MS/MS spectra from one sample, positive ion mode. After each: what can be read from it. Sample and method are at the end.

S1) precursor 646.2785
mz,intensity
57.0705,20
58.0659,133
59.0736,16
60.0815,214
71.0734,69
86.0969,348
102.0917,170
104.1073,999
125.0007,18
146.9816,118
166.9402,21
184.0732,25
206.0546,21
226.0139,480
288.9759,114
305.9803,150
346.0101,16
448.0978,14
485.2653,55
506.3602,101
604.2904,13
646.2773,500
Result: Low-mass fragments fit 104.1073 C5H14NO+, 102.0917 C5H12NO+, 86.0969 C5H12N+, 60.0815 C3H10N+, 58.0659 C3H8N+. Often a marker: 104.1073 (choline); isomers are possible. Formula: undetermined. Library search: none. It comes off at 432 s.

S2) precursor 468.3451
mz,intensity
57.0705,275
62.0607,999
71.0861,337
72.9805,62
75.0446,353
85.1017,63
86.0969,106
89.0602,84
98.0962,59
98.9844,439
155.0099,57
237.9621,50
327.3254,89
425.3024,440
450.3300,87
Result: Tentatively the lipid LPE O-18:0 (C23H50NO6P, [M+H]+). Confidence 0.68. It comes off at 435 s.
Peaks:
- m/z 57.0705 C4H9+
- m/z 62.0607 C2H8NO+
- m/z 71.0861 C5H11+
- m/z 75.0446 C3H7O2+
- m/z 85.1017 C6H13+
- m/z 86.0969 C5H12N+
- m/z 98.0962 C6H12N+
- m/z 98.9844 H4O4P+
- m/z 155.0099 C3H8O5P+
- m/z 327.3254 C21H43O2+
- m/z 425.3024 C21H46O6P+

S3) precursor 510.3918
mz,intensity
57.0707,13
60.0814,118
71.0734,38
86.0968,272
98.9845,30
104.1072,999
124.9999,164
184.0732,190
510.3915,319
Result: Ion C26H57NO6P+, likely [M+H]+ of C26H56NO6P; structure open. Class: Glycerophospholipids. Confidence 0.91. It comes off at 441 s.
Peaks:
- m/z 60.0814 C3H10N+
- m/z 86.0968 C5H12N+
- m/z 104.1072 C5H14NO+
- m/z 124.9999 C2H6O4P+
- m/z 184.0732 C5H15NO4P+
- m/z 510.3915 C26H57NO6P+ (precursor)

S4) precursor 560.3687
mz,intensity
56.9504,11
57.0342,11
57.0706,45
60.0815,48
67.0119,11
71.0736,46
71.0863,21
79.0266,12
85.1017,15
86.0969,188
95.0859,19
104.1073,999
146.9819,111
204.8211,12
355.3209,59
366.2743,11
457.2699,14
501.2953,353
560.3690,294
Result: Tentatively the lipid LPC 19:0 (C27H56NO7P, [M+Na]+). Confidence 0.50. It comes off at 449 s.
Peaks:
- m/z 57.0706 C4H9+
- m/z 60.0815 C3H10N+
- m/z 86.0969 C5H12N+
- m/z 104.1073 C5H14NO+
- m/z 146.9819 C2H5NaO4P+
- m/z 355.3209 C22H43O3+
- m/z 501.2953 C24H47NaO7P+
- m/z 560.3690 C27H56NNaO7P+ (precursor)

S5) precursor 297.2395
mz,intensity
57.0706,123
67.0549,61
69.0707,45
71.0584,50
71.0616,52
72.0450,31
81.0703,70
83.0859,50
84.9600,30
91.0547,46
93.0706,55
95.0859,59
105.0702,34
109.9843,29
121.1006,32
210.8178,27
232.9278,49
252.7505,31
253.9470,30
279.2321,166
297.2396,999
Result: Ion formula C16H34NaO3+; adduct and structure open. This ion alone may not settle the call. It comes off at 454 s.

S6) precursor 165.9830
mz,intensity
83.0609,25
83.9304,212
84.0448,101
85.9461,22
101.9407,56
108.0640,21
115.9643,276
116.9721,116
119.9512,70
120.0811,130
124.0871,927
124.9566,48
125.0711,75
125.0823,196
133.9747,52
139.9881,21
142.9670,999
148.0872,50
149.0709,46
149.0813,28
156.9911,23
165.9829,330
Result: Likely inorganic or metal-containing ion. Confidence 0.80. It comes off at 459 s.

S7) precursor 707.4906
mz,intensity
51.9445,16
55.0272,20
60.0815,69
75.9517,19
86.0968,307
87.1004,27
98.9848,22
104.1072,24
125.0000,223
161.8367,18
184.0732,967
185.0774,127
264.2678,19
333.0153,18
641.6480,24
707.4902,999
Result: Low-mass fragments fit 86.0968 C5H12N+, 60.0815 C3H10N+. Formula: undetermined. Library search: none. It comes off at 460 s.

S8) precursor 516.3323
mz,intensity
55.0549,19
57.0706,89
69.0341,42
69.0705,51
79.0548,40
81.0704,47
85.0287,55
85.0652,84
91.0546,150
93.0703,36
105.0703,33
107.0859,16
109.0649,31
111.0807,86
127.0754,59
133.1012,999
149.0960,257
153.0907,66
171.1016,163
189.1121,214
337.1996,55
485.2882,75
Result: Ion C30H46NO6+, likely [M+NH4]+ of C30H42O6; structure open. Confidence 0.75. It comes off at 464 s.
Peaks:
- m/z 57.0706 C4H9+
- m/z 69.0341 C4H5O+
- m/z 69.0705 C5H9+
- m/z 79.0548 C6H7+
- m/z 81.0704 C6H9+
- m/z 85.0287 C4H5O2+
- m/z 85.0652 C5H9O+
- m/z 91.0546 C7H7+
- m/z 111.0807 C7H11O+
- m/z 127.0754 C7H11O2+
- m/z 133.1012 C10H13+
- m/z 149.0960 C10H13O+
- m/z 153.0907 C9H13O2+
- m/z 171.1016 C9H15O3+
- m/z 189.1121 C9H17O4+

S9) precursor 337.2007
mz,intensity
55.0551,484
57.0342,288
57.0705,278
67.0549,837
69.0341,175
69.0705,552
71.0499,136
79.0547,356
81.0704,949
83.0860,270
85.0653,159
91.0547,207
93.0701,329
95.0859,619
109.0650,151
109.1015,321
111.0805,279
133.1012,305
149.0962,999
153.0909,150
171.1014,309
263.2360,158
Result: Ion C19H29O5+, likely [M+H]+ of C19H28O5; structure open. This scan alone may not settle the call. Confidence 0.86. It comes off at 465 s.
Peaks:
- m/z 55.0551 C4H7+
- m/z 57.0342 C3H5O+
- m/z 57.0705 C4H9+
- m/z 67.0549 C5H7+
- m/z 69.0341 C4H5O+
- m/z 69.0705 C5H9+
- m/z 71.0499 C4H7O+
- m/z 79.0547 C6H7+
- m/z 81.0704 C6H9+
- m/z 83.0860 C6H11+
- m/z 85.0653 C5H9O+
- m/z 91.0547 C7H7+
- m/z 93.0701 C7H9+
- m/z 95.0859 C7H11+
- m/z 109.0650 C7H9O+
- m/z 109.1015 C8H13+
- m/z 111.0805 C7H11O+
- m/z 133.1012 C10H13+
- m/z 149.0962 C10H13O+
- m/z 153.0909 C9H13O2+
- m/z 171.1014 C9H15O3+

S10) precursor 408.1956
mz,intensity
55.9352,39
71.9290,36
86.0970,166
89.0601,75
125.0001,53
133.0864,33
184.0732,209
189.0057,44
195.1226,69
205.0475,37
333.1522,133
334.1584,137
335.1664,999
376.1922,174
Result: Low-mass fragments fit 89.0601 C4H9O2+, 86.0970 C5H12N+. Formula: undetermined. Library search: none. It comes off at 466 s.

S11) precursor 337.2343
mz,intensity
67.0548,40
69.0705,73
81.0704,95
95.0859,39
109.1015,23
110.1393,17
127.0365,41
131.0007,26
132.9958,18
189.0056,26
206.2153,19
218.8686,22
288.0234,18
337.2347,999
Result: Ion C18H34NaO4+, likely [M+Na]+ of C18H34O4; structure open. This scan alone may not settle the call. Confidence 0.76. It comes off at 475 s.
Peaks:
- m/z 67.0548 C5H7+
- m/z 69.0705 C5H9+
- m/z 81.0704 C6H9+
- m/z 95.0859 C7H11+
- m/z 109.1015 C8H13+
- m/z 127.0365 C4H8NaO3+
- m/z 337.2347 C18H34NaO4+ (precursor)

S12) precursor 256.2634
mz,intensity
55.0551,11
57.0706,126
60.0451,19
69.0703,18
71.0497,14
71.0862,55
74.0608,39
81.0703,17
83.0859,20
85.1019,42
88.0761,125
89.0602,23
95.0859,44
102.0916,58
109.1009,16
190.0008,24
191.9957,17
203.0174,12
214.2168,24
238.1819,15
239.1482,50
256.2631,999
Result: [M+H]+ of C16H33NO; probably Palmitamide, CCCCCCCCCCCCCCCC(N)=O or a near isomer. Class: Fatty Acyls. Confidence 0.83. It comes off at 488 s.
Peaks:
- m/z 55.0551 C4H7+
- m/z 57.0706 C4H9+
- m/z 60.0451 C2H6NO+
- m/z 69.0703 C5H9+
- m/z 71.0497 C4H7O+
- m/z 71.0862 C5H11+
- m/z 74.0608 C3H8NO+
- m/z 81.0703 C6H9+
- m/z 83.0859 C6H11+
- m/z 85.1019 C6H13+
- m/z 88.0761 C4H10NO+
- m/z 95.0859 C7H11+
- m/z 102.0916 C5H12NO+
- m/z 109.1009 C8H13+
- m/z 214.2168 C13H28NO+
- m/z 256.2631 C16H34NO+ (precursor)
Ranked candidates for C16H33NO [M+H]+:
- Palmitamide, CCCCCCCCCCCCCCCC(N)=O 0.83
- not listed 0.17

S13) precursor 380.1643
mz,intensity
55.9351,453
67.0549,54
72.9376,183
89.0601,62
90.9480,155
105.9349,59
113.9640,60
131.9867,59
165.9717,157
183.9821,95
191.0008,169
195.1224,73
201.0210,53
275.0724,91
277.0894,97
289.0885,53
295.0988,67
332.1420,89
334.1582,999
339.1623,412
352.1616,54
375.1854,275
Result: Probably not a sample metabolite as such: iron adduct ion, FeC18H29N4Na+. Confidence 0.70. It comes off at 491 s.

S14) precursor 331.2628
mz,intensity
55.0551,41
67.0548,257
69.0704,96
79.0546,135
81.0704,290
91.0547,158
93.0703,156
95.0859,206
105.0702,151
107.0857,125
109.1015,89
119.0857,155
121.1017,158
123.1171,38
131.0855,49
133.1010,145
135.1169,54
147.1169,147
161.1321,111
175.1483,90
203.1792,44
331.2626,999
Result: Tentatively the lipid FA 22:4;O (C22H36O3, [M+H-H2O]+). Confidence 0.82. It comes off at 496 s.
Peaks:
- m/z 55.0551 C4H7+
- m/z 67.0548 C5H7+
- m/z 69.0704 C5H9+
- m/z 79.0546 C6H7+
- m/z 81.0704 C6H9+
- m/z 91.0547 C7H7+
- m/z 93.0703 C7H9+
- m/z 95.0859 C7H11+
- m/z 105.0702 C8H9+
- m/z 107.0857 C8H11+
- m/z 109.1015 C8H13+
- m/z 119.0857 C9H11+
- m/z 121.1017 C9H13+
- m/z 123.1171 C9H15+
- m/z 131.0855 C10H11+
- m/z 133.1010 C10H13+
- m/z 135.1169 C10H15+
- m/z 147.1169 C11H15+
- m/z 161.1321 C12H17+
- m/z 175.1483 C13H19+
- m/z 203.1792 C15H23+
- m/z 331.2626 C22H35O2+ (precursor)

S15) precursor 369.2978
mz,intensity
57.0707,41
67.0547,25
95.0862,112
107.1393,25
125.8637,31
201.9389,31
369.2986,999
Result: Ion formula probably C20H42NaO4+. This ion alone may not settle the call. Confidence 0.71. It comes off at 497 s.
Peaks:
- m/z 57.0707 C4H9+
- m/z 67.0547 C5H7+
- m/z 95.0862 C7H11+
- m/z 369.2986 C20H42NaO4+ (precursor)

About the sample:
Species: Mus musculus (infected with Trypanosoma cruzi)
MS platform: Q Exactive
This injection: extract: methanol (100%); health: chronic Chagas disease; material: blood plasma; latitude and longitude as deposited: 35.19 N, 97.44 W; method: polar C18, positive mode, Q Exactive; treatment: untreated
Study: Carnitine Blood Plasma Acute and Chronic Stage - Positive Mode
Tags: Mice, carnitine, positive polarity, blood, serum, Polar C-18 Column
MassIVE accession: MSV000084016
